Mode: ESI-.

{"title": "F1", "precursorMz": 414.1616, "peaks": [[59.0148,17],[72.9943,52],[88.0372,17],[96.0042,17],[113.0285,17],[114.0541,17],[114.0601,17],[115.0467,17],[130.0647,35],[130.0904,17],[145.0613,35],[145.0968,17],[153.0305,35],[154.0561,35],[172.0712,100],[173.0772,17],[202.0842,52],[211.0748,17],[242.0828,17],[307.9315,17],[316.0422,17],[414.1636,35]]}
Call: Low-mass fragments fit 172.0712 C6H10N3O3-, 145.0968 C6H13N2O2-, 72.9943 C2HO3-, 59.0148 C2H3O2-. RT 370 s.

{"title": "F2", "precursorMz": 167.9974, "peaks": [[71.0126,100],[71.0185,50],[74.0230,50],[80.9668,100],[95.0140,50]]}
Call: Tentatively cysteic acid, NC(CS(=O)(=O)O)C(=O)O or a related isomer (C3H7NO5S, [M-H]-). Much of the strong signal is not assigned to this ion. The spectrum may be mixed. RT 366 s.

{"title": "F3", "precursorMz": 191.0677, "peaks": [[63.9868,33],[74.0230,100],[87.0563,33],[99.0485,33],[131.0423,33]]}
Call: Ion C6H11N2O5-, likely [M-H]- of C6H12N2O5; structure open. Much of the strong signal is not assigned to this ion. RT 365 s.

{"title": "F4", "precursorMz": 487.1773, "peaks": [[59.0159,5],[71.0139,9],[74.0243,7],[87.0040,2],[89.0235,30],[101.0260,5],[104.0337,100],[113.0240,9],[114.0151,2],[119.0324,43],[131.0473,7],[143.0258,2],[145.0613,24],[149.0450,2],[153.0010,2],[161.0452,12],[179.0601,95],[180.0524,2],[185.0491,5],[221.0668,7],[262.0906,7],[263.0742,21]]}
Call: Low-mass fragments fit 89.0235 C3H5O3-, 74.0243 C2H4NO2-, 71.0139 C3H3O2-. Commonly read as 89.0235 (lactate), though other structures fit. RT 370 s.

{"title": "F5", "precursorMz": 265.0838, "peaks": [[41.9997,27,"CNO-"],[59.0159,27],[61.9863,54],[92.0530,100],[102.0524,13],[113.0359,13,"C4H5N2O2- loss of C8H8O3"],[124.0073,13],[135.0569,82,"C7H7N2O- loss of C5H6O4"],[136.0417,67,"C7H6NO2- loss of C5H7NO3"],[175.0774,13,"C11H11O2- loss of CH2N2O3"],[175.0867,27,"C10H11N2O- loss of C2H2O4"],[177.1042,85,"C10H13N2O- loss of C2O4"],[203.0740,13],[221.0896,27],[265.0811,13,"C12H13N2O5- precursor"]]}
Call: Composition C12H13N2O5-; not identified further. Likely class: Carboxylic acids and derivatives. RT 365 s.

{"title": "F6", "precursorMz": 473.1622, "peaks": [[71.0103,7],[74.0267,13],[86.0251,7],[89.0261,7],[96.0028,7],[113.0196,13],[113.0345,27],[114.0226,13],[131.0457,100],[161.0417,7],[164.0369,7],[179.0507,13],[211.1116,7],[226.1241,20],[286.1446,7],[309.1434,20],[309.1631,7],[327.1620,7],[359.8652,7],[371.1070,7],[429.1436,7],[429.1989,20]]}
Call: Low-mass fragments fit 113.0345 C4H5N2O2-, 86.0251 C3H4NO2-. RT 370 s.

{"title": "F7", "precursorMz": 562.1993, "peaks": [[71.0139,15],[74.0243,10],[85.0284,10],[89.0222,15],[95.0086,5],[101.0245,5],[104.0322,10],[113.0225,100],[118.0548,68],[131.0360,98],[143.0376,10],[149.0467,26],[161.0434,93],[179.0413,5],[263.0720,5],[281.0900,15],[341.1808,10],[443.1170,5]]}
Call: Tentative formulas, best first: C28H31F3N3O4S- (100% of fragment height). Top candidate: [M-H]- of C28H32F3N3O4S. Under C28H31F3N3O4S-: assigned ions: 131.0360 C5H7O4-, 113.0225 C3H4F3O-, 104.0322 C4H4F2N-, 101.0245 C4H5O3-, 89.0222 C4H3F2-, 74.0243 C2H4NO2-, 71.0139 C3H3O2-. RT 370 s.

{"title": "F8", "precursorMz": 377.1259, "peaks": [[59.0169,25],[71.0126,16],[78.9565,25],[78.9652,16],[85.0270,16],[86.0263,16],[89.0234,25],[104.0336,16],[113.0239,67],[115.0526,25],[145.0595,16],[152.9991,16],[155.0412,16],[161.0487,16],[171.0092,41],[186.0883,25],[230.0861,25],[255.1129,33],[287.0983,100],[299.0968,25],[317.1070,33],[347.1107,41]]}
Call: Low-mass fragments fit 89.0234 C3H5O3-, 71.0126 C3H3O2-. Commonly read as 89.0234 (lactate), though other structures fit. The spectrum may be mixed. RT 369 s.

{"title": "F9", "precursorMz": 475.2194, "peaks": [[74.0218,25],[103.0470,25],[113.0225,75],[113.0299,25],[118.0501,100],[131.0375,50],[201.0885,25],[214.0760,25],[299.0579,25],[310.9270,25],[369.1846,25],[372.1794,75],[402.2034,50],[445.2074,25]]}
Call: Neutral losses: CH2O to 445.2074. Low-mass fragments fit 118.0501 C4H8NO3-. RT 369 s.

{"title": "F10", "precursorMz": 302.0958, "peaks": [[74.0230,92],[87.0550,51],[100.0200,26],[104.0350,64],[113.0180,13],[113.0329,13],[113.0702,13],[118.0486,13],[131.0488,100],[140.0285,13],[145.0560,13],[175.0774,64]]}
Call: Low-mass fragments fit 104.0350 C3H6NO3-, 87.0550 C3H7N2O-. RT 367 s.

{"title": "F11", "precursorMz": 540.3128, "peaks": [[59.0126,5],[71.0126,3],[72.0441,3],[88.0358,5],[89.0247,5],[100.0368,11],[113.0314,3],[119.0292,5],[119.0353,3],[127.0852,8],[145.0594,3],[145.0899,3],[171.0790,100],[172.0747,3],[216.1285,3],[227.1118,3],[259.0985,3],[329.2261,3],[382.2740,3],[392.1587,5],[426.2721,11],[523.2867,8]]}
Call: Low-mass fragments fit 89.0247 C3H5O3-, 59.0126 C2H3O2-. RT 365 s.

{"title": "F12", "precursorMz": 299.0680, "peaks": [[46.9955,48,"CH3S-"],[59.0115,32],[71.0268,16],[72.9918,16],[74.0243,32,"C2H4NO2-"],[127.0504,48,"C5H7N2O2- loss of C5H9NaO3S"],[128.0342,100],[138.9846,32],[139.0906,32],[148.0448,95,"C5H10NO2S- loss of C5H6NNaO3"],[150.0208,64,"C7H4NO3- loss of C3H12NNaO2S"],[167.0487,64,"C4H11N2O3S- loss of C6H5NaO2"],[167.0795,48,"C6H12N2NaO2- loss of C4H4O3S"],[181.0548,32,"C6H13O4S- loss of C4H3N2NaO"],[193.0684,64,"C9H14NaOS- loss of CH2N2O4"],[207.0763,92],[207.0904,32],[216.9950,32],[221.0521,32],[223.0391,32],[233.0561,32],[281.0545,48]]}
Call: Tentatively gamma-Glutamylmethionine, CSCCC(NC(=O)CCC(N)C(=O)O)C(=O)O or a related isomer (C10H18N2O5S, [M+Na-2H]-). Likely class: Carboxylic acids and derivatives. Another ion of the same compound would help confirm this. RT 369 s.

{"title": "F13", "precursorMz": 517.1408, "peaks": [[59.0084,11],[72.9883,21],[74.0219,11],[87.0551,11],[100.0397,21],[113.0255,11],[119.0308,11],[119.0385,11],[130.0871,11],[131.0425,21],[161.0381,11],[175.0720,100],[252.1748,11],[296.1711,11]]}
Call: Low-mass fragments fit 113.0255 C5H5O3-, 87.0551 C3H7N2O-. RT 368 s.

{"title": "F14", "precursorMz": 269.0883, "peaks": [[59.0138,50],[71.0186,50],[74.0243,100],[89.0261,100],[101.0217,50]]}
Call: Composition C9H17O9-; not identified further. A better scan would help confirm this. Much of the strong signal is not assigned to this ion. RT 370 s.

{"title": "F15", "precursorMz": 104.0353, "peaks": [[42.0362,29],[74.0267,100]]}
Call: Composition C3H6NO3-; not identified further. A better scan would help confirm this. RT 369 s.

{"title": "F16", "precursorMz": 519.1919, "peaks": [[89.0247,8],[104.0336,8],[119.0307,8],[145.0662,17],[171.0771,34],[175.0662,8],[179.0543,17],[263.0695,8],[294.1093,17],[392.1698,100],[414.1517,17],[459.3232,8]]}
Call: Tentative formulas, best first: C24H31N4O7S- (88% of fragment height). Low-mass fragments fit 89.0247 C3H5O3-. RT 367 s.

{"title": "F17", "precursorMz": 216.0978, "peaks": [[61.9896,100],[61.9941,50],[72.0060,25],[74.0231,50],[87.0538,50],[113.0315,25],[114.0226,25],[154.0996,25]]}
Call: Composition C8H14N3O4-; not identified further. A better scan would help confirm this. The spectrum may be mixed. RT 371 s.

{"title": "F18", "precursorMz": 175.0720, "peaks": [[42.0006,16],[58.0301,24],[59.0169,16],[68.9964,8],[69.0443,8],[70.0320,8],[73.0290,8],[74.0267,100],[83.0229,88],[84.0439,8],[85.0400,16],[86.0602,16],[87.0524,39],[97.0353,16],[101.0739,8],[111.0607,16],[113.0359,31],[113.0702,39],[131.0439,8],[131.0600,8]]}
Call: Composition C6H11N2O4-; not identified further. A better scan would help confirm this. RT 366 s.

{"title": "F19", "precursorMz": 104.0352, "peaks": [[42.0398,33],[74.0242,100,"C2H4NO2- loss of CH2O"]]}
Call: Ion C3H6NO3-, likely [M-H]- of C3H7NO3; structure open. RT 366 s.
Chance of each structure for C3H7NO3 [M-H]-: SERINE, NC(CO)C(=O)O 0.15; 2,3-dihydroxypropanamide, NC(=O)C(O)CO 0.04; Isoserine, NCC(O)C(=O)O 0.03; other 0.78

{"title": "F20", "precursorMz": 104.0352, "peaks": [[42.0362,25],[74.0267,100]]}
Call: Composition C3H6NO3-; not identified further. A better scan would help confirm this. RT 371 s.

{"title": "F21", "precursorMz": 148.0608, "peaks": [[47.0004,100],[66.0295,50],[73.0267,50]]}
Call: Tentative composition C5H10NO4-. A better scan would help confirm this. RT 371 s.

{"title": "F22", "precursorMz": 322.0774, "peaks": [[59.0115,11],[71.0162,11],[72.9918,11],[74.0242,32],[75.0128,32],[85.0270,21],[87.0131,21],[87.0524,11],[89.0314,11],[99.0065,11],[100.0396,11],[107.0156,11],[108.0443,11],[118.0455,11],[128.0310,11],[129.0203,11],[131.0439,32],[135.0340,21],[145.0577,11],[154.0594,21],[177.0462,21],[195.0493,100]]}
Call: Low-mass fragments fit 74.0242 C2H4NO2-, 72.9918 C2HO3-. Commonly read as 74.0242 (glycinate), though other structures fit. RT 367 s.

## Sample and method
Organism or sample type: Homo sapiens
MS platform: ABI Sciex 6600 TripleTOF
Study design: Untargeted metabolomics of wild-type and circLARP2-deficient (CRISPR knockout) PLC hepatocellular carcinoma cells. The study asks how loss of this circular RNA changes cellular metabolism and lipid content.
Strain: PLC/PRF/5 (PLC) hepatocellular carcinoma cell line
Material: Cultured cells
Genotype: circLARP2 knockout
Run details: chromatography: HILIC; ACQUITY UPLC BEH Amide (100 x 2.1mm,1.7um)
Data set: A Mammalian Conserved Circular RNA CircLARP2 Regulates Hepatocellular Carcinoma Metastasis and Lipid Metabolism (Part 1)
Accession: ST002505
